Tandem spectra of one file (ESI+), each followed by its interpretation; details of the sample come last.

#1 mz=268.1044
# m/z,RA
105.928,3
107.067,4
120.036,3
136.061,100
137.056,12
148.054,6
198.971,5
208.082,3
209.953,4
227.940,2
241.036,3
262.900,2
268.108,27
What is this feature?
Precursor loses C5H8O4 to 136.061. Ion C10H14N5O4+, likely [M+H]+ of C10H13N5O4; structure open. Estimated probability 0.70. RT = 0.5 min

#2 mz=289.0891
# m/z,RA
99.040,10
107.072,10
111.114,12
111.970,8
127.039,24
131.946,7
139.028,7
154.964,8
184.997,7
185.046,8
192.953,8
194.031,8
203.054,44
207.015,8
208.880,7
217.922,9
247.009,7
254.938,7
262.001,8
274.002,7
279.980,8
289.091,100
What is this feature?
Main product ions: 127.039 C6H7O3+, 99.040 C3H8NaO2+. Best ion formula, uncertain: C10H18NaO8+. RT = 0.6 min

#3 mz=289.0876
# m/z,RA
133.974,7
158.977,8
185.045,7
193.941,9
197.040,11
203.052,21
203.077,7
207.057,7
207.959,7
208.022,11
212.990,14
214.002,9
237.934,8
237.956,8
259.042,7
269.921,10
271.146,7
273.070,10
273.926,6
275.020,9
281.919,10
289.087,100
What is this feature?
Best ion formula, uncertain: C10H18NaO8+. This scan alone may not settle the call. RT = 0.6 min

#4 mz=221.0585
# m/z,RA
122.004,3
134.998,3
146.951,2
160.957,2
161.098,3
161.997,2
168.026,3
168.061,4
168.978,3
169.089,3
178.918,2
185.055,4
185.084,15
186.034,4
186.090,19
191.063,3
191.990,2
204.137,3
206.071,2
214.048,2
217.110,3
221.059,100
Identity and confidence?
Ion formula C10H10ClN4+; adduct and structure open. This scan alone may not settle the call. RT = 1.3 min

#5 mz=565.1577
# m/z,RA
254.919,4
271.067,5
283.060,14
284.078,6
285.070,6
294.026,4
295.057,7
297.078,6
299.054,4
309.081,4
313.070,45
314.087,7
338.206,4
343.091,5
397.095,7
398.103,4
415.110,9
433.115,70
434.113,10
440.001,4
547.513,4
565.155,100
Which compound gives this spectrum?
Precursor loses C5H8O4 to 433.115. Fragment formulas: 433.115 C21H21O10+, 415.110 C14H23O14+, 397.095 C14H21O13+, 313.070 C17H13O6+, 295.057 C17H11O5+, 283.060 C16H11O5+. Ion C26H29O14+, likely [M+H]+ of C26H28O14; structure open. Estimated probability 0.78. RT = 2.3 min

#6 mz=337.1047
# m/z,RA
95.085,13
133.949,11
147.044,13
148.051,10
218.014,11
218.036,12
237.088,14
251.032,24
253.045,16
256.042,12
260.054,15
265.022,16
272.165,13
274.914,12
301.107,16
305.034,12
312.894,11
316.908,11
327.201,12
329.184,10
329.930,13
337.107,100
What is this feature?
Assigned ions: 301.107 C17H17O5+, 253.045 C13H10NaO4+, 237.088 C14H14NaO2+, 95.085 C7H11+. Best ion formula, uncertain: C18H18NaO5+. RT = 2.5 min

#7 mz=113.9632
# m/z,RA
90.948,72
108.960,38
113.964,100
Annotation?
Reads as iron adduct ion (FeC2H4NO+). This scan alone may not settle the call. Estimated probability 0.94. RT = 2.7 min

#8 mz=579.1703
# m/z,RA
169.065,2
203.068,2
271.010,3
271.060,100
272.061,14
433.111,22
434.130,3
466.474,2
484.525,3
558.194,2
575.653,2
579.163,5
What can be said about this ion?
Precursor loses C6H10O4 to 433.111. Fragment formulas: 433.111 C21H21O10+, 271.060 C15H11O5+. Tentatively Isorhoifolin, CC1OC(OCC2OC(Oc3cc(O)c4c(=O)cc(-c5ccc(O)cc5)oc4c3)C(O)C(O)C2O)C(O)C(O)C1O or a related isomer (C27H30O14, [M+H]+). Estimated probability 0.66. RT = 2.7 min.
Candidates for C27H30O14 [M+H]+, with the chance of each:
- Isorhoifolin, CC1OC(OCC2OC(Oc3cc(O)c4c(=O)cc(-c5ccc(O)cc5)oc4c3)C(O)C(O)C2O)C(O)C(O)C1O 0.66
- not listed 0.34

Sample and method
Organism or sample type: Citrus medica
Acquired on: maXis 4G
Extract: ethanol
Strain: Citron
Material: leaf
Dataset: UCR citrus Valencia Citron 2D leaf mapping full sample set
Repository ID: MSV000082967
